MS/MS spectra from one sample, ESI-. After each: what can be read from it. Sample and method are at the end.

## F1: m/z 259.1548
high (above 30% of base peak): m/z 59.014 [C2H3O2-]	87.009 [C3H3O3-]	259.155 [precursor]
mid (10-30%): m/z 52.947	163.098 [C7H15O4- loss of C6H8O]	182.164
Assignment: C13H23O5-; most likely C13H24O5 as [M-H]-. No structure assigned. Estimated probability 0.71. The spectrum may be mixed. Retention 947 s. Collision energy 30.

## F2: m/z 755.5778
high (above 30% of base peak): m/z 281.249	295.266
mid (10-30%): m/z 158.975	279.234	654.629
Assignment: Likely the lipid PE O-38:3 (C43H82NO7P, [M-H]-). What was isolated is the M+1 isotope of that ion. Estimated probability 0.85. Retention 947 s. Collision energy 30.

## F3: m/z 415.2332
high (above 30% of base peak): m/z 59.014 [C2H3O2-]
mid (10-30%): m/z 54.999	87.009 [C3H3O3-]	95.041	119.852	326.675	415.232 [precursor]
Assignment: Best ion formula, uncertain: C21H35O8-. Estimated probability 0.65. The spectrum may be mixed. Retention 947 s. Collision energy 30.

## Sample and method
MS platform: Thermo Orbitrap ID-X Tribrid
Run type: pooled QC
Method: negative mode lipidomics, C18
Sample: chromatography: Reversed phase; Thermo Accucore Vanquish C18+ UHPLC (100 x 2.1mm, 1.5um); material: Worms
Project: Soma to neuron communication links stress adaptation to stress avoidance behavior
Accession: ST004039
